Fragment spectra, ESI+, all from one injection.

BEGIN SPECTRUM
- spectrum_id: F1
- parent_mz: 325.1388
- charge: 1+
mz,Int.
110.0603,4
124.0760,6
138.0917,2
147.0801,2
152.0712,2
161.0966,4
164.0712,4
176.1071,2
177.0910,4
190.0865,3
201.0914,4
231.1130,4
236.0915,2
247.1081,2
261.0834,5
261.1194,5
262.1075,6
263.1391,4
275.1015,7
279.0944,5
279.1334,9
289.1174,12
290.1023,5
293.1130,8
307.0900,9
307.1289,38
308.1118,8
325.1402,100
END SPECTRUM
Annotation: Low-mass fragments fit 152.0712 C8H10NO2+, 138.0917 C8H12NO+, 124.0760 C7H10NO+, 110.0603 C6H8NO+. Eluted at 2.2 min.

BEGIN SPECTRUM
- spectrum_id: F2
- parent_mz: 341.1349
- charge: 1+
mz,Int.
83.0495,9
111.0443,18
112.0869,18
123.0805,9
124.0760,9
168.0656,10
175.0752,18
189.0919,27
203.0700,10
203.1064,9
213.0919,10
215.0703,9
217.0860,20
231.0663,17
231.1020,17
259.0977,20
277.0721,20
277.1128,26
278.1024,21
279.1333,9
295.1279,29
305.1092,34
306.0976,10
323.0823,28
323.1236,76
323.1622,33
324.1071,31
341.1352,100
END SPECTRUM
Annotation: Low-mass fragments fit 124.0760 C7H10NO+, 112.0869 C5H10N3+, 111.0443 C6H7O2+, 83.0495 C5H7O+. Eluted at 2.3 min.

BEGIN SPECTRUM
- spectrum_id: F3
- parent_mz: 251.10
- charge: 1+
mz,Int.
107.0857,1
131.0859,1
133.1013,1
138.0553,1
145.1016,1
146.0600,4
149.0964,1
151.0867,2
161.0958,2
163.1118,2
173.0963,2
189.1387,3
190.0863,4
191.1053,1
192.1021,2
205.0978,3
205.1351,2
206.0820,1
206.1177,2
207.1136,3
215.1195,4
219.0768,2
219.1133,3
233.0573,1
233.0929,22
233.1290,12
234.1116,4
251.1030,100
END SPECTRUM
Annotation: Low-mass fragments fit 138.0553 C7H8NO2+. Eluted at 2.2 min.

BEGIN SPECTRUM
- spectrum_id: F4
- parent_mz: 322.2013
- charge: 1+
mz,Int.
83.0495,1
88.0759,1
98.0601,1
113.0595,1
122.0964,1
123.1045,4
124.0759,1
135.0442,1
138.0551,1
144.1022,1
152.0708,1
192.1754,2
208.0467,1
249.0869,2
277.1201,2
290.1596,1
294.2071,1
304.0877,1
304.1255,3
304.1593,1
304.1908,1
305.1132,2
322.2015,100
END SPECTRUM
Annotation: Low-mass fragments fit 152.0708 C8H10NO2+, 144.1022 C7H14NO2+, 138.0551 C7H8NO2+, 124.0759 C7H10NO+, 122.0964 C8H12N+, 88.0759 C4H10NO+, 83.0495 C5H7O+. Eluted at 2.2 min.

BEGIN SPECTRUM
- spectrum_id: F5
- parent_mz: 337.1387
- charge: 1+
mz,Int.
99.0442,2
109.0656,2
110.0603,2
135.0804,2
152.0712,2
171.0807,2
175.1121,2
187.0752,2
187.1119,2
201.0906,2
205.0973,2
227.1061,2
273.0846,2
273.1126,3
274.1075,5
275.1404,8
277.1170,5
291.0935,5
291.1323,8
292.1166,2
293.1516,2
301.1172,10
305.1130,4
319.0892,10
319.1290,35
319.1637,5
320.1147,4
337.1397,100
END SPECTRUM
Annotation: Low-mass fragments fit 152.0712 C8H10NO2+, 110.0603 C6H8NO+, 99.0442 C5H7O2+. Eluted at 2.2 min.

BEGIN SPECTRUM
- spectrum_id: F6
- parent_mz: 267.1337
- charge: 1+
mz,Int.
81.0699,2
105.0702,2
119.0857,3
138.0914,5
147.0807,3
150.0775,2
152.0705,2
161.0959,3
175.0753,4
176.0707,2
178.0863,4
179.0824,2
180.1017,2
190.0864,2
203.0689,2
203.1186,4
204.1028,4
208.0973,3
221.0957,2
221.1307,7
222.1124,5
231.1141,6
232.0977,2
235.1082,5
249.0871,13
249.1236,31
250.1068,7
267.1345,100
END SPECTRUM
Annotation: Low-mass fragments fit 119.0857 C9H11+, 105.0702 C8H9+, 81.0699 C6H9+. Eluted at 2.2 min.

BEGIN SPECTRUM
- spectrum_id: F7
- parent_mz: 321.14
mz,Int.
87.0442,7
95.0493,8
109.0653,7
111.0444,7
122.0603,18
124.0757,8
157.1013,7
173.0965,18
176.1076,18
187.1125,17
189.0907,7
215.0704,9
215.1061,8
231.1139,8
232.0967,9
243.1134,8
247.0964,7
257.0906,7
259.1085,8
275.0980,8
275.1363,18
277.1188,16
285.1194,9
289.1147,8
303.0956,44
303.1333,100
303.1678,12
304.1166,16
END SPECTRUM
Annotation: Low-mass fragments fit 122.0603 C7H8NO+, 111.0444 C6H7O2+, 109.0653 C7H9O+, 95.0493 C6H7O+, 87.0442 C4H7O2+. Eluted at 2.2 min.

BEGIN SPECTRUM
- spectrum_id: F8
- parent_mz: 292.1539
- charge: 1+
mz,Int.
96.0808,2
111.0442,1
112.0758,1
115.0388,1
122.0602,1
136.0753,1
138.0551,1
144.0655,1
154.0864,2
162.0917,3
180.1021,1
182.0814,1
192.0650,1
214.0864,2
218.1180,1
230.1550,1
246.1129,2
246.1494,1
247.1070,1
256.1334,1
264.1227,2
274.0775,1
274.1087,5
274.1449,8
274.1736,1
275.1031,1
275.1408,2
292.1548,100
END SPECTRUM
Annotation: Low-mass fragments fit 154.0864 C8H12NO2+, 144.0655 C6H10NO3+, 138.0551 C7H8NO2+, 122.0602 C7H8NO+, 115.0388 C5H7O3+, 111.0442 C6H7O2+, 96.0808 C6H10N+. Eluted at 2.2 min.

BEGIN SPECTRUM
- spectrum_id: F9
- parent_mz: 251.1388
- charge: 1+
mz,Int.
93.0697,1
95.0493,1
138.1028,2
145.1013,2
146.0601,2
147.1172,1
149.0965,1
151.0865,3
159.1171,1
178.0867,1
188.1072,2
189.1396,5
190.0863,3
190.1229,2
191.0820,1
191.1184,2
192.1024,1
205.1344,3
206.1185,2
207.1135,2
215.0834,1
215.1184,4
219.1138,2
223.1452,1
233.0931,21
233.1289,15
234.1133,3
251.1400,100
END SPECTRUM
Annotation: Low-mass fragments fit 93.0697 C7H9+. Eluted at 2.2 min.

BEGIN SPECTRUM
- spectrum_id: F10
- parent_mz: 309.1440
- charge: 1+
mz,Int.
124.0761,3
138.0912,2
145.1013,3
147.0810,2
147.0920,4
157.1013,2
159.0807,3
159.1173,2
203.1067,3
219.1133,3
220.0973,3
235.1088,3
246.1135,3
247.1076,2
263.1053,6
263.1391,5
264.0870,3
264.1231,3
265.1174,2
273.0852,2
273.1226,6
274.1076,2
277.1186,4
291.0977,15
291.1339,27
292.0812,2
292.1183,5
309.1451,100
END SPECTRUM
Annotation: Low-mass fragments fit 147.0920 C9H11N2+, 124.0761 C7H10NO+. Eluted at 2.3 min.

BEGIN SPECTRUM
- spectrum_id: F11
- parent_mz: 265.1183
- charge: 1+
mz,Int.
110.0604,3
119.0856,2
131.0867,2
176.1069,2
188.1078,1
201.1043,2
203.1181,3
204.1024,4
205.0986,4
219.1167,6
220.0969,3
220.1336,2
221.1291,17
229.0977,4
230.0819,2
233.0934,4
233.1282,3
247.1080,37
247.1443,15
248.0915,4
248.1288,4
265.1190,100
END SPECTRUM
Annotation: Low-mass fragments fit 119.0856 C9H11+, 110.0604 C6H8NO+. Eluted at 2.3 min.

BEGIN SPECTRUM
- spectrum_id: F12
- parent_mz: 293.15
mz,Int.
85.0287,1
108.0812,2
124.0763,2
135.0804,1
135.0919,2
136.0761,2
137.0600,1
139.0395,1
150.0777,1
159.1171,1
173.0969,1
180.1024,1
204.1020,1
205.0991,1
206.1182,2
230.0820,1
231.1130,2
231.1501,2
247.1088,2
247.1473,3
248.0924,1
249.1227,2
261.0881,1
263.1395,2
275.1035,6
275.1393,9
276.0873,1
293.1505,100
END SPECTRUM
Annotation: Low-mass fragments fit 159.1171 C12H15+, 139.0395 C7H7O3+, 136.0761 C8H10NO+, 135.0919 C8H11N2+, 124.0763 C7H10NO+, 108.0812 C7H10N+, 85.0287 C4H5O2+. Eluted at 2.3 min.

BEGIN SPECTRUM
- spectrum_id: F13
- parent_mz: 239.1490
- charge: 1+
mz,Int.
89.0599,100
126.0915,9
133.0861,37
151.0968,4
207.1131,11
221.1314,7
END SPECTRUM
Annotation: Low-mass fragments fit 133.0861 C6H13O3+, 126.0915 C7H12NO+, 89.0599 C4H9O2+. Eluted at 2.3 min.

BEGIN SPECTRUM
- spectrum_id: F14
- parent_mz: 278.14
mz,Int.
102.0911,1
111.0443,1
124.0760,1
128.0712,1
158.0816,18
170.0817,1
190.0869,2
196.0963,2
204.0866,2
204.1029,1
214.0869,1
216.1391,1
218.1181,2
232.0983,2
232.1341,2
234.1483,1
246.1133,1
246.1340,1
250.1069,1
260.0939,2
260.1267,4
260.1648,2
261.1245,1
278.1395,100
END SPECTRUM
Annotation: Low-mass fragments fit 158.0816 C7H12NO3+, 111.0443 C6H7O2+. Eluted at 2.3 min.

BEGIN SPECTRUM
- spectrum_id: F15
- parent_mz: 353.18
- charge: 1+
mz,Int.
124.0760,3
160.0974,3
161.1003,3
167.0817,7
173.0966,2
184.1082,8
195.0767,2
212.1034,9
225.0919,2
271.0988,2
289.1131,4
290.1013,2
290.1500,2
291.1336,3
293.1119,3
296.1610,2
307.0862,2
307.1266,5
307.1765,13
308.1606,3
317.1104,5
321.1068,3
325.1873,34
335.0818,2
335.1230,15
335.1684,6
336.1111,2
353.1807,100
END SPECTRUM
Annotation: Low-mass fragments fit 160.0974 C7H14NO3+, 124.0760 C7H10NO+. Eluted at 2.4 min.

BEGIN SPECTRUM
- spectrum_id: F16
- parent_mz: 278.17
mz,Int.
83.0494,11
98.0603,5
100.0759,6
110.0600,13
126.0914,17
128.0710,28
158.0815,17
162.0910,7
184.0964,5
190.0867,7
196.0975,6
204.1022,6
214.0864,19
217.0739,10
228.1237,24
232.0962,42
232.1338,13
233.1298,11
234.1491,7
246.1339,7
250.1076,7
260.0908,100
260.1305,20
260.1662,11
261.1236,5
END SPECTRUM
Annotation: Low-mass fragments fit 158.0815 C7H12NO3+, 128.0710 C6H10NO2+, 100.0759 C5H10NO+, 98.0603 C5H8NO+, 83.0494 C5H7O+. Eluted at 2.1 min.

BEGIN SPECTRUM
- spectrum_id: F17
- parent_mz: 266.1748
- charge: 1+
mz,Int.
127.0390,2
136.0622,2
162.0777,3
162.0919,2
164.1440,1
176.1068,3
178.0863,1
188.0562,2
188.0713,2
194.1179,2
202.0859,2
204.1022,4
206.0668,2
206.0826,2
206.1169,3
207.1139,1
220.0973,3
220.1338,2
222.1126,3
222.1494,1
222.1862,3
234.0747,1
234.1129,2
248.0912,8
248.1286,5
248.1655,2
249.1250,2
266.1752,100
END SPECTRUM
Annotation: Low-mass fragments fit 164.1440 C11H18N+. Eluted at 2.1 min.

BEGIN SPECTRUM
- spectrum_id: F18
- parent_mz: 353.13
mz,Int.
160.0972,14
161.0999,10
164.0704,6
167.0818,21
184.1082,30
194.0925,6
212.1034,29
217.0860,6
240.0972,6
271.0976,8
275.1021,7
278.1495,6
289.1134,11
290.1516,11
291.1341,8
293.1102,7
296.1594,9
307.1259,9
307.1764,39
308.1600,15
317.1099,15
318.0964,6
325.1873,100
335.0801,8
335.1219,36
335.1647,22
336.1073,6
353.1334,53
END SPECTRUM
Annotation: Reads as calcium adduct ion (CaC16H26N2O2Cl+). A better scan would help confirm this. Eluted at 2.4 min.

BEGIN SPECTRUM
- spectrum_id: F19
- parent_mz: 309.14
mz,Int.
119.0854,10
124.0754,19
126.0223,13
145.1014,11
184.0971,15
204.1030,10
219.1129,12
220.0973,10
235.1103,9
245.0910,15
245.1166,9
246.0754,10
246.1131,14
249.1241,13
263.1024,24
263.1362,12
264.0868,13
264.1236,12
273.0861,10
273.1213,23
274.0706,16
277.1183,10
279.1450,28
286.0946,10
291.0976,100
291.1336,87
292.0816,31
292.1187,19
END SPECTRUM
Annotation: Low-mass fragments fit 119.0854 C9H11+. Eluted at 2.2 min.

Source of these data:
Source given for the study: environmental samples
MS platform: Q Exactive
Study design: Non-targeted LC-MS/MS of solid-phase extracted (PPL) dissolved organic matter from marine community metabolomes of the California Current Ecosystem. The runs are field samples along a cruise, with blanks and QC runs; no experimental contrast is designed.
Latitude and longitude as deposited: 34.85 N, 121.48 W
Method: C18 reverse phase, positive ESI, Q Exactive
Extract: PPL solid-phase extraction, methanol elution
Material: seawater dissolved organic matter
Data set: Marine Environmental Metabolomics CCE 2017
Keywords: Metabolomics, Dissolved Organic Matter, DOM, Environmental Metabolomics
